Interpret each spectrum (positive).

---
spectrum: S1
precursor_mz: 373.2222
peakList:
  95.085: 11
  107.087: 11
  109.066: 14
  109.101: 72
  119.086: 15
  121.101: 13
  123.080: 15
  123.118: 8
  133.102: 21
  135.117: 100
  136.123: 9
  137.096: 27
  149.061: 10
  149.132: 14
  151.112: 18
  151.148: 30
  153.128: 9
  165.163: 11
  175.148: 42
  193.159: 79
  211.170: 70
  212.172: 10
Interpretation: C19H33O7+; most likely C19H32O7 as [M+H]+. No structure assigned. Likely class: Fatty Acyls. Estimated probability 0.97. tR 3.6 min.
Assigned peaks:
- m/z 211.170 C13H23O2+
- m/z 193.159 C13H21O+
- m/z 175.148 C13H19+
- m/z 153.128 C10H17O+
- m/z 151.148 C11H19+
- m/z 151.112 C10H15O+
- m/z 149.132 C11H17+
- m/z 149.061 C9H9O2+
- m/z 137.096 C9H13O+
- m/z 135.117 C10H15+
- m/z 133.102 C10H13+
- m/z 123.118 C9H15+
- m/z 123.080 C8H11O+
- m/z 121.101 C9H13+
- m/z 119.086 C9H11+
- m/z 109.101 C8H13+
- m/z 109.066 C7H9O+
- m/z 95.085 C7H11+
Candidates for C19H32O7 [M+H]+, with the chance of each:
- CC1=CC(=O)CC(C)(C)C1CCC(C)OC1OC(CO)C(O)C(O)C1O, p=0.12
- not listed, p=0.88

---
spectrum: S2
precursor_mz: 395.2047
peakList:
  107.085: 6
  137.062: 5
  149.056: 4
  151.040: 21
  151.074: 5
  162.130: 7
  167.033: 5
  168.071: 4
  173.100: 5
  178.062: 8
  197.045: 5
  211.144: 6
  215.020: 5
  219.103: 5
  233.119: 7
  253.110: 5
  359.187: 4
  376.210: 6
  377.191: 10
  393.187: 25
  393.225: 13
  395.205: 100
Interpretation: Ion formula C19H32NaO7+; adduct and structure open. Another ion of the same compound would help confirm this. tR 3.6 min.

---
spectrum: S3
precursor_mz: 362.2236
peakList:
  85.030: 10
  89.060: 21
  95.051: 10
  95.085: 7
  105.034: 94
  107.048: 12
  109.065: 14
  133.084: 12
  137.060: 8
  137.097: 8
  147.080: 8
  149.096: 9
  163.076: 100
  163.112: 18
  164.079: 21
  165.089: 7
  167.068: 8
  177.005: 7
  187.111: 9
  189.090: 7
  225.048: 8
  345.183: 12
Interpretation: Fragments with one fitting formula: 163.112 C11H15O+, 137.097 C9H13O+, 109.065 C7H9O+, 95.085 C7H11+, 89.060 C4H9O2+. tR 3.6 min.

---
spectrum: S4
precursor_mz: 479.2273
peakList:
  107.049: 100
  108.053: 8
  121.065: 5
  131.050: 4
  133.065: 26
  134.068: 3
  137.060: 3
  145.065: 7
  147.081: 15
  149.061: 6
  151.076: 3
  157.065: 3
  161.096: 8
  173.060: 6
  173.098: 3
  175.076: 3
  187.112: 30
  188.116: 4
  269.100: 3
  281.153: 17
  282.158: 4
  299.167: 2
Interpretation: Tentatively OCC1OC(OC(CCc2ccc(O)cc2)CC(O)CCc2ccc(O)cc2)C(O)C(O)C1O or a related isomer (C25H34O9, [M+H]+). Likely class: Diarylheptanoids. Estimated probability 0.51. tR 3.6 min.
Assigned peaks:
- m/z 281.153 C19H21O2+
- m/z 187.112 C13H15O+
- m/z 173.060 C11H9O2+
- m/z 161.096 C11H13O+
- m/z 149.061 C9H9O2+
- m/z 147.081 C10H11O+
- m/z 145.065 C10H9O+
- m/z 133.065 C9H9O+
- m/z 121.065 C8H9O+
- m/z 107.049 C7H7O+
Candidates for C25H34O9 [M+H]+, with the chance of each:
- OCC1OC(OC(CCc2ccc(O)cc2)CC(O)CCc2ccc(O)cc2)C(O)C(O)C1O, p=0.32
- OCC1OC(OC(CCc2ccc(O)cc2)C(O)CCCc2ccc(O)cc2)C(O)C(O)C1O, p=0.04
- not listed, p=0.64

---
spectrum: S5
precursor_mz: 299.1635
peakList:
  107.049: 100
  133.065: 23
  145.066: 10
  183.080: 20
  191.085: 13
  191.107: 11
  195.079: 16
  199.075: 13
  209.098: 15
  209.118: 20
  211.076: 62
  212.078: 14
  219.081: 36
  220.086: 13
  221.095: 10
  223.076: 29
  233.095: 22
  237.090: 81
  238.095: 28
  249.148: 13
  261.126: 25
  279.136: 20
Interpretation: Tentative composition C19H23O3+. Estimated probability 0.78. tR 3.6 min.
Assigned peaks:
- m/z 237.090 C16H13O2+
- m/z 219.081 C16H11O+
- m/z 211.076 C14H11O2+
- m/z 209.118 C12H17O3+
- m/z 199.075 C13H11O2+
- m/z 191.107 C12H15O2+
- m/z 183.080 C13H11O+
- m/z 145.066 C10H9O+
- m/z 133.065 C9H9O+
- m/z 107.049 C7H7O+

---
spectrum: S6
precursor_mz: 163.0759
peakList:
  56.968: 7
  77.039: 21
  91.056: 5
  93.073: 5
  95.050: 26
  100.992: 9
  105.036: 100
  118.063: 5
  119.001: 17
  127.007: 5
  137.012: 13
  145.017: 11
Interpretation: Ion formula C10H11O2+; adduct and structure open. This scan alone may not settle the call. Much of the strong signal is not assigned to this ion. tR 3.7 min.

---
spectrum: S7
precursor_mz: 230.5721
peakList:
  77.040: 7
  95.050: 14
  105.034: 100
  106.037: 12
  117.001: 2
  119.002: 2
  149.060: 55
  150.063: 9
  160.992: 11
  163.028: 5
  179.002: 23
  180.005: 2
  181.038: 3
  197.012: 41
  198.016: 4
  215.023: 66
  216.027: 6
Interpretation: Not annotated. tR 3.7 min.

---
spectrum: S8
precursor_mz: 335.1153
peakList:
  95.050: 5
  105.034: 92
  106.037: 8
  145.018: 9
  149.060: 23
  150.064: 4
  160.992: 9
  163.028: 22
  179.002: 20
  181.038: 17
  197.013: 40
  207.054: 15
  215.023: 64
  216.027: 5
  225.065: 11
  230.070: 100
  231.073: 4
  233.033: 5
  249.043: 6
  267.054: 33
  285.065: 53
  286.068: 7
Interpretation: Reads as metal adduct ion. Estimated probability 0.52. tR 3.7 min.

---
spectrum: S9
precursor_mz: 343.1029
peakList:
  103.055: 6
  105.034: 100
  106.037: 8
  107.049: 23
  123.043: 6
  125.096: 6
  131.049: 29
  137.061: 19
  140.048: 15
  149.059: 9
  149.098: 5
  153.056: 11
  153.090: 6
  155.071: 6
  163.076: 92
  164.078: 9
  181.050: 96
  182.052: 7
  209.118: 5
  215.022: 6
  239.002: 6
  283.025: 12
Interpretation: Tentatively COc1cc(C(=O)OCC2OC(O)C(O)C(O)C2O)cc(OC)c1O or a related isomer (C15H20O10, [M+H-H2O]+). This scan alone may not settle the call. Estimated probability 0.50. tR 3.7 min.
Assigned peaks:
- m/z 209.118 C12H17O3+
- m/z 181.050 C9H9O4+
- m/z 163.076 C10H11O2+
- m/z 155.071 C8H11O3+
- m/z 153.090 C9H13O2+
- m/z 153.056 C8H9O3+
- m/z 149.059 C9H9O2+
- m/z 140.048 C7H8O3+•
- m/z 131.049 C9H7O+
- m/z 125.096 C8H13O+
- m/z 107.049 C7H7O+
- m/z 105.034 C7H5O+
- m/z 103.055 C8H7+
Candidates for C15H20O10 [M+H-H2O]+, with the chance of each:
- COc1cc(C(=O)OCC2OC(O)C(O)C(O)C2O)cc(OC)c1O, p=0.24
- Benzoic acid + 1O, 2MeO, O-Hex, COc1cc(C(=O)OC2OC(CO)C(O)C(O)C2O)cc(OC)c1O, p=0.07
- COc1cc(C(=O)OC2C(O)OC(CO)C(O)C2O)cc(OC)c1O, p=0.04
- COc1cc(C(=O)OC2C(O)C(O)OC(CO)C2O)cc(OC)c1O (in silico), p=0.03
- not listed, p=0.62

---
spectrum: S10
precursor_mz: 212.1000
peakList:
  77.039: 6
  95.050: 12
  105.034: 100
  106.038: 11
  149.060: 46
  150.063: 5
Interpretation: [M+H]+ of C11H14O4, probably 2-(2-Hydroxyethoxy)ethyl benzoate, O=C(OCCOCCO)c1ccccc1. Likely class: Benzene and substituted derivatives. The selected precursor is its M+1 isotope peak. Estimated probability 0.71. tR 3.7 min.

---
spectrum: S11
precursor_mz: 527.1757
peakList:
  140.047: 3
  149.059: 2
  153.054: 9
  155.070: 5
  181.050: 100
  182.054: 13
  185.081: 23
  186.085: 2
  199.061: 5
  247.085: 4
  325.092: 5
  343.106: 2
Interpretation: Tentatively COc1cc(C(=O)OCC2OC(Oc3cc(OC)c(OC)c(OC)c3)C(O)C(O)C2O)cc(OC)c1O or a related isomer (C24H30O13, [M+H]+). Likely class: Tannins. Estimated probability 0.53. tR 3.8 min.
Assigned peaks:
- m/z 325.092 C15H17O8+
- m/z 199.061 C9H11O5+
- m/z 185.081 C9H13O4+
- m/z 181.050 C9H9O4+
- m/z 155.070 C8H11O3+
- m/z 153.054 C8H9O3+
Candidates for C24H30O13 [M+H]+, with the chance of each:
- COc1cc(C(=O)OCC2OC(Oc3cc(OC)c(OC)c(OC)c3)C(O)C(O)C2O)cc(OC)c1O, p=0.12
- COc1cc(OC)c(OC2OC(COC(=O)c3cc(OC)c(O)c(OC)c3)C(O)C(O)C2O)c(OC)c1 (in silico), p=0.04
- not listed, p=0.84

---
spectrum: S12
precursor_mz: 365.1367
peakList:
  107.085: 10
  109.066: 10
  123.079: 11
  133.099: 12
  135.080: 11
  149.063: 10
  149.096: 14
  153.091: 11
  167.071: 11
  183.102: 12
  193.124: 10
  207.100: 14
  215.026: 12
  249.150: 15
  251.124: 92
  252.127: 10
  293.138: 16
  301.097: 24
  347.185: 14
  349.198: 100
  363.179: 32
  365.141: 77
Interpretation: Ion formula C20H22NaO5+; adduct and structure open. Another ion of the same compound would help confirm this. tR 3.8 min.

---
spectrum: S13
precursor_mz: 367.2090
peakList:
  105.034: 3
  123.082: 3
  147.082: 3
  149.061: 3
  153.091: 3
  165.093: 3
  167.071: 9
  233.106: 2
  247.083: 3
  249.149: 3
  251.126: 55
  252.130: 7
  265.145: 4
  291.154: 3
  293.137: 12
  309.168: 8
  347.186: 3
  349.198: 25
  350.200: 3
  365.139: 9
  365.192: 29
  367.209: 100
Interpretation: Tentative composition C18H32NaO6+. Estimated probability 0.51. tR 3.8 min.
Assigned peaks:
- m/z 367.209 C18H32NaO6+ precursor
- m/z 349.198 C18H30NaO5+
- m/z 309.168 C15H26NaO5+
- m/z 293.137 C14H22NaO5+
- m/z 265.145 C15H21O4+
- m/z 251.126 C12H20NaO4+
- m/z 249.149 C15H21O3+
- m/z 167.071 C9H11O3+
- m/z 153.091 C9H13O2+
- m/z 123.082 C8H11O+
- m/z 105.034 C7H5O+

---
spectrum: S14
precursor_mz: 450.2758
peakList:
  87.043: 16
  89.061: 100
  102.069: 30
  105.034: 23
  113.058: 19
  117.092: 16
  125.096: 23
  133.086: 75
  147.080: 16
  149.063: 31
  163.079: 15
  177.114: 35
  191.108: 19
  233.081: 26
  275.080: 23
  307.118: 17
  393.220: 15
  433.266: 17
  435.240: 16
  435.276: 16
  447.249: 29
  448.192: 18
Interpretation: Fragments with one fitting formula: 133.086 C6H13O3+. tR 3.8 min.

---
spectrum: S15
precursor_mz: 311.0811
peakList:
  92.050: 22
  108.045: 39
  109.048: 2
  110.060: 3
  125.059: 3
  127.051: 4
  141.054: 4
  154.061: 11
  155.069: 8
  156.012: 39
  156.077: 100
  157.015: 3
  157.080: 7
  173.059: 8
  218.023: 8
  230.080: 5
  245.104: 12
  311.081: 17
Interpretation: [M+H]+ of C12H14N4O4S, probably Sulfadimethoxine, COc1cc(NS(=O)(=O)c2ccc(N)cc2)nc(OC)n1. Likely class: Benzene and substituted derivatives. Estimated probability 0.79. tR 3.9 min.
Assigned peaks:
- m/z 311.081 C12H15N4O4S+ precursor
- m/z 245.104 C12H13N4O2+
- m/z 218.023 C6H8N3O4S+ (piece *S(=O)(=O)Nc1cc(OC)nc(OC)n1)
- m/z 156.077 C6H10N3O2+ (piece *Nc1cc(OC)nc(OC)n1)
- m/z 156.012 C6H6NO2S+ (piece *S(=O)(=O)c1ccc(N)cc1)
- m/z 154.061 C6H8N3O2+ (piece *Nc1cc(OC)nc(OC)n1)
- m/z 108.045 C6H6NO+
- m/z 92.050 C6H6N+ (piece *c1ccc(N)cc1)
Candidates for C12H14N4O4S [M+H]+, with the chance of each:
- Sulfadimethoxine, COc1cc(NS(=O)(=O)c2ccc(N)cc2)nc(OC)n1, p=0.79
- sulphamoprine, COc1cc(OC)nc(NS(=O)(=O)c2ccc(N)cc2)n1, p=0.09
- Sulfadoxine, COc1ncnc(NS(=O)(=O)c2ccc(N)cc2)c1OC, p=0.05
- not listed, p=0.07

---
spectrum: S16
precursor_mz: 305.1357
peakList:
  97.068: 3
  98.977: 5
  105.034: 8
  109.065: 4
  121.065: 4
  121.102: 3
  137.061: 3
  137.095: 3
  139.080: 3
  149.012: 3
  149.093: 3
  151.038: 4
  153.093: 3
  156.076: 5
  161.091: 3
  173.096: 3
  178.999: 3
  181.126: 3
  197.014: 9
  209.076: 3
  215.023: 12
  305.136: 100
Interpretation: Tentative composition C15H22NaO5+. This scan alone may not settle the call. tR 3.9 min.

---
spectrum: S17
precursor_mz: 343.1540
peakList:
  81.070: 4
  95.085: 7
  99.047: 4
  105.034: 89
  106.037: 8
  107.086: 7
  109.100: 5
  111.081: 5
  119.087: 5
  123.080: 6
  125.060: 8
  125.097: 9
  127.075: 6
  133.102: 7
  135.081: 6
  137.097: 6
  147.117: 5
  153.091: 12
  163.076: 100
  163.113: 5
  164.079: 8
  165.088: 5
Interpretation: Likely Di(propylene glycol) dibenzoate, CC(COCC(C)OC(=O)c1ccccc1)OC(=O)c1ccccc1 or a close isomer (C20H22O5, [M+H]+). Likely class: Benzene and substituted derivatives. Estimated probability 0.82. tR 3.9 min.
Assigned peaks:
- m/z 163.113 C11H15O+
- m/z 163.076 C10H11O2+
- m/z 153.091 C9H13O2+
- m/z 147.117 C11H15+
- m/z 137.097 C9H13O+
- m/z 135.081 C9H11O+
- m/z 133.102 C10H13+
- m/z 127.075 C7H11O2+
- m/z 125.097 C8H13O+
- m/z 125.060 C7H9O2+
- m/z 123.080 C8H11O+
- m/z 119.087 C9H11+
- m/z 111.081 C7H11O+
- m/z 109.100 C8H13+
- m/z 107.086 C8H11+
- m/z 105.034 C7H5O+
- m/z 95.085 C7H11+
- m/z 81.070 C6H9+
Candidates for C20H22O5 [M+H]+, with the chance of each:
- Di(propylene glycol) dibenzoate, CC(COCC(C)OC(=O)c1ccccc1)OC(=O)c1ccccc1, p=0.44
- 2-(2-benzoyloxypropoxy)propyl benzoate, CC(COC(=O)c1ccccc1)OCC(C)OC(=O)c1ccccc1, p=0.18
- 3-(3-benzoyloxypropoxy)propyl benzoate, O=C(OCCCOCCCOC(=O)c1ccccc1)c1ccccc1, p=0.13
- 1-(1-benzoyloxypropoxy)propyl benzoate, CCC(OC(=O)c1ccccc1)OC(CC)OC(=O)c1ccccc1, p=0.05
- 2-(1-benzoyloxypropan-2-yloxy)propyl benzoate, CC(COC(=O)c1ccccc1)OC(C)COC(=O)c1ccccc1, p=0.04
- not listed, p=0.16

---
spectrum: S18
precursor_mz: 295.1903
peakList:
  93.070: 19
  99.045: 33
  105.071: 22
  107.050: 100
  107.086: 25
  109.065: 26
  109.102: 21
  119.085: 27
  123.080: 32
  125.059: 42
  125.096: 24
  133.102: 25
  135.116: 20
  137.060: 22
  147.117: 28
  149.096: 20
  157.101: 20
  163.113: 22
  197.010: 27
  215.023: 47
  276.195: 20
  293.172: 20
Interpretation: C17H27O4+; most likely C17H26O4 as [M+H]+. No structure assigned. Estimated probability 0.85. tR 3.9 min.
Assigned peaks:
- m/z 157.101 C12H13+
- m/z 149.096 C10H13O+
- m/z 147.117 C11H15+
- m/z 137.060 C8H9O2+
- m/z 135.116 C10H15+
- m/z 133.102 C10H13+
- m/z 125.096 C8H13O+
- m/z 125.059 C7H9O2+
- m/z 123.080 C8H11O+
- m/z 119.085 C9H11+
- m/z 109.102 C8H13+
- m/z 109.065 C7H9O+
- m/z 107.086 C8H11+
- m/z 107.050 C7H7O+
- m/z 105.071 C8H9+
- m/z 99.045 C5H7O2+
- m/z 93.070 C7H9+

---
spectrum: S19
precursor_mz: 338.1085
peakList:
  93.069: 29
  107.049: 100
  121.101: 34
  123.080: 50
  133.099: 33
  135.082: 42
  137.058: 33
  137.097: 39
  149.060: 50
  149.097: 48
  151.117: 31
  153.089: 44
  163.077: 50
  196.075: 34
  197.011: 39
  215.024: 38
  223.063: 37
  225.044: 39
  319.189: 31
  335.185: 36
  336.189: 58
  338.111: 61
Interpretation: Fragments with one fitting formula: 149.097 C10H13O+, 121.101 C9H13+, 107.049 C7H7O+. tR 4.0 min.

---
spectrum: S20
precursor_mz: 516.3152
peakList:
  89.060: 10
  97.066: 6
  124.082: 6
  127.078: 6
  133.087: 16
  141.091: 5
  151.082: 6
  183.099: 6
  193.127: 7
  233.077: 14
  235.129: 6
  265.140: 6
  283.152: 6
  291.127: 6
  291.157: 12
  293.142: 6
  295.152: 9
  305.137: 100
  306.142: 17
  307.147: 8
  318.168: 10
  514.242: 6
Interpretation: Tentative composition C26H46NO9+. This scan alone may not settle the call. Much of the strong signal is not assigned to this ion. tR 4.0 min.

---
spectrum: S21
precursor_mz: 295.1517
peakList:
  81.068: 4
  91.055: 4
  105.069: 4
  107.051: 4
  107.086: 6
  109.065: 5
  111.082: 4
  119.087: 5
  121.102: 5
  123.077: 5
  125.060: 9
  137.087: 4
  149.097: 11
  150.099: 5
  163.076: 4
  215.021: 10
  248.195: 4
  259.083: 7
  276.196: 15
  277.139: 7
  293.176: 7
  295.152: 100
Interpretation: Tentative composition C14H24NaO5+. This spectrum alone may not be enough to confirm it. tR 4.0 min.

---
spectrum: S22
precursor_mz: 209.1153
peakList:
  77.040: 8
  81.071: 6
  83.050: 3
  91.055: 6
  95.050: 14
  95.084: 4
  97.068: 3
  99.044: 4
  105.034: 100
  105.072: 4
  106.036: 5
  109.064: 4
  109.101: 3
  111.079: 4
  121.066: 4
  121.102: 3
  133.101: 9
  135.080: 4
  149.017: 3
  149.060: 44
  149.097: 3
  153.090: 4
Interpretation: Tentative composition C10H18NaO3+. This spectrum alone may not be enough to confirm it. tR 4.0 min.

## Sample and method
Species: Homo sapiens
Acquired on: maXis
Preparation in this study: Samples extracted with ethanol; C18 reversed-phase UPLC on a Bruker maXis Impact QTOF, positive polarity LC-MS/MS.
Method: C18 RP-UPLC maXis Impact positive mode
Material: oral cavity swab
Clinical group: healthy late preterm infant
Accession: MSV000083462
